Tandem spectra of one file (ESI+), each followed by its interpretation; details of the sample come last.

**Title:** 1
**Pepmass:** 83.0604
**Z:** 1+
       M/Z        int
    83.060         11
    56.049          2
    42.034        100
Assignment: The ion is C4H7N2+. Confidence 0.99. RT 498 s. Energy setting: 35.
Annotated peaks: 83.060: C4H7N2+ (precursor); 42.034: C2H4N+ (loss of C2H3N)

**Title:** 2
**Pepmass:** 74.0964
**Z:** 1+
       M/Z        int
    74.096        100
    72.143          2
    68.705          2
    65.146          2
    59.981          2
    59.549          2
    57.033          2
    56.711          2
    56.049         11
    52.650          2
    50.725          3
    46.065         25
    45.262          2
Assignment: The ion is C4H12N+. Confidence 1.00. RT 502 s. Energy setting: 35.
Annotated peaks: 74.096: C4H12N+ (precursor); 46.065: C2H8N+ (loss of C2H4)

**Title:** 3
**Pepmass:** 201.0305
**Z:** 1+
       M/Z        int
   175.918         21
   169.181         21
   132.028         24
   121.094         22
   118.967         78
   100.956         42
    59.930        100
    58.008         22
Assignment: The ion is C5H10N2NaO3S+. Another ion of the same compound would help confirm this. Much of the strong signal is not assigned to this ion. RT 500 s. Energy setting: 35.

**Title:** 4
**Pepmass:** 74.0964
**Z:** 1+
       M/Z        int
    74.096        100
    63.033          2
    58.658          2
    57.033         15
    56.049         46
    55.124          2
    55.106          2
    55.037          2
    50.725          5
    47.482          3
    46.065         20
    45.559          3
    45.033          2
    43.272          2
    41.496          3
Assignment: The ion is C4H12N+. A better scan would help confirm this. The spectrum may be mixed. RT 492 s. Energy setting: 35.

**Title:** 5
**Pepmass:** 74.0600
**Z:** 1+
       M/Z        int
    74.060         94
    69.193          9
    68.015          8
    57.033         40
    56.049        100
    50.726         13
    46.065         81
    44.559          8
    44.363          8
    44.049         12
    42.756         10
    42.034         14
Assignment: Ion C3H8NO+, likely [M+H]+ of C3H7NO; structure open. Confidence 0.86. The spectrum may be mixed. RT 495 s. Energy setting: 35.
Possible structures for C3H7NO [M+H]+ (probability): Aminoacetone, CC(=O)CN, p=0.15; Propanamide, CCC(N)=O, p=0.09; 2-aminoprop-2-en-1-ol, C=C(N)CO, p=0.03; not listed, p=0.73
Annotated peaks: 74.060: C3H8NO+ (precursor); 57.033: C3H5O+ (loss of NH3); 56.049: C3H6N+ (loss of H2O); 46.065: C2H8N+ (loss of CO); 44.049: C2H6N+ (loss of CH2O); 42.034: C2H4N+ (loss of CH4O)

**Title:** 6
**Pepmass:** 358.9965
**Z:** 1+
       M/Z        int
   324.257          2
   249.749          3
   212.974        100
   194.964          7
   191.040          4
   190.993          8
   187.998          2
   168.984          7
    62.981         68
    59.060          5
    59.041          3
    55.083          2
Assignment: Likely inorganic or metal-containing ion. Confidence 0.80. RT 500 s. Energy setting: 35.

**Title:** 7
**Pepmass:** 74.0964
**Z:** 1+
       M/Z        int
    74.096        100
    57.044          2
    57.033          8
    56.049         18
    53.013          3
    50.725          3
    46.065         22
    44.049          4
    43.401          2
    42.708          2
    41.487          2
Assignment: The ion is C4H12N+. RT 497 s. Energy setting: 35.

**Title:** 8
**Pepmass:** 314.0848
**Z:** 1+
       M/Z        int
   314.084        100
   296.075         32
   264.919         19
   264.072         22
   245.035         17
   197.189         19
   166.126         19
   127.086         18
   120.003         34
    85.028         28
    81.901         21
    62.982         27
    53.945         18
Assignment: Best ion formula, uncertain: C11H17NNaO8+. RT 501 s. Energy setting: 35.

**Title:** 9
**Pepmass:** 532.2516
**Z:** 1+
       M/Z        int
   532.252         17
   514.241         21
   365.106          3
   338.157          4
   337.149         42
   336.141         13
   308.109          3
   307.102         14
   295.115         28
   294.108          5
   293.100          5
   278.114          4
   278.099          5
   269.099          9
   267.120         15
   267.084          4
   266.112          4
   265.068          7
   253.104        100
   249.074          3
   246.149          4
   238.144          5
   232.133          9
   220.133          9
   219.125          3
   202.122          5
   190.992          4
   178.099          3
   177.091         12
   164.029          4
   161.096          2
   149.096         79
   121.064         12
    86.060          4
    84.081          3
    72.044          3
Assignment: Small ions: 149.096 C10H13O+, 121.064 C8H9O+. No formula scored well. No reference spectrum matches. RT 497 s. Energy setting: 35.

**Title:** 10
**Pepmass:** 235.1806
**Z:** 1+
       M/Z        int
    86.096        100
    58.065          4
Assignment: Ion C14H23N2O+, likely [M+H]+ of C14H22N2O; structure open. Confidence 0.99. RT 493 s. Energy setting: 35.
Annotated peaks: 86.096: C5H12N+; 58.065: C3H8N+

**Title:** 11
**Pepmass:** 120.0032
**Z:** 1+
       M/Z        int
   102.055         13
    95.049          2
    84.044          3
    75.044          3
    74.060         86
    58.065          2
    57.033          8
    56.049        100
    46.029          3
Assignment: No formula scored well. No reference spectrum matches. The spectrum may be mixed. RT 498 s. Energy setting: 35.

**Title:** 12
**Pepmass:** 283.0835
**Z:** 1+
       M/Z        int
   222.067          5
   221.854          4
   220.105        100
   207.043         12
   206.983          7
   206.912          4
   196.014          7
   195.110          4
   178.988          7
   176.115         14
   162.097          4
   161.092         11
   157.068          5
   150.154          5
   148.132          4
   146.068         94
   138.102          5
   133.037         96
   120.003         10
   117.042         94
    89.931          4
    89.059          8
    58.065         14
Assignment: Small ions: 89.059 C4H9O2+, 58.065 C3H8N+. No formula scored well. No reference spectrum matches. RT 501 s. Energy setting: 35.

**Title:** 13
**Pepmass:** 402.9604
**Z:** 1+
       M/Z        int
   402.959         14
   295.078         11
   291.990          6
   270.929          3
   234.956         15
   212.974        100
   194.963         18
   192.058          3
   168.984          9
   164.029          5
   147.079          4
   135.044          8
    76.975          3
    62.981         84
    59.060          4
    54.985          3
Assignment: Likely inorganic or metal-containing ion. Confidence 0.80. RT 500 s. Energy setting: 35.

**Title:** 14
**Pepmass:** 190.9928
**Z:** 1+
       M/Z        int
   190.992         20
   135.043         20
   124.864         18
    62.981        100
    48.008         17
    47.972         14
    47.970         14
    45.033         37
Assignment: Likely inorganic or metal-containing ion. A better scan would help confirm this. Confidence 0.78. RT 498 s. Energy setting: 35.

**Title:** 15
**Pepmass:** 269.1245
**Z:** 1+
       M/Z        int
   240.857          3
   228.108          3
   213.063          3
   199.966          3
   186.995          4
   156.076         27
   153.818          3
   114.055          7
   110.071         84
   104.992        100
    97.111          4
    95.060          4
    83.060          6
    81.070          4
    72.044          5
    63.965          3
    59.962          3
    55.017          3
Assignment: [M+H]+ of C11H16N4O4; best candidate, uncertain: N-Acetyl-L-carnosine, CC(=O)NCCC(=O)NC(Cc1cnc[nH]1)C(=O)O. Confidence 0.56. The spectrum may be mixed. RT 492 s. Energy setting: 35.
Possible structures for C11H16N4O4 [M+H]+ (probability): N-Acetyl-L-carnosine, CC(=O)NCCC(=O)NC(Cc1cnc[nH]1)C(=O)O, p=0.56; not listed, p=0.44
Annotated peaks: 156.076: C6H10N3O2+; 114.055: C5H8NO2+; 110.071: C5H8N3+; 95.060: C5H7N2+; 83.060: C4H7N2+; 72.044: C3H6NO+

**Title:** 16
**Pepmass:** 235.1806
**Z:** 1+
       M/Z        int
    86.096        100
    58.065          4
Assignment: Ion C14H23N2O+, likely [M+H]+ of C14H22N2O; structure open. Confidence 0.99. RT 498 s. Energy setting: 35.
Annotated peaks: 86.096: C5H12N+

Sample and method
Species: Homo sapiens
Instrument: Thermo Orbitrap Fusion Lumos Tribrid
Material: bone marrow serum
Time: day 28 after CAR T infusion
Clinical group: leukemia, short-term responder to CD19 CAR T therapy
Treatment: CD19 CAR T cell therapy
Method: HILIC positive
Sample metadata: sample source: Bone marrow serum
Title: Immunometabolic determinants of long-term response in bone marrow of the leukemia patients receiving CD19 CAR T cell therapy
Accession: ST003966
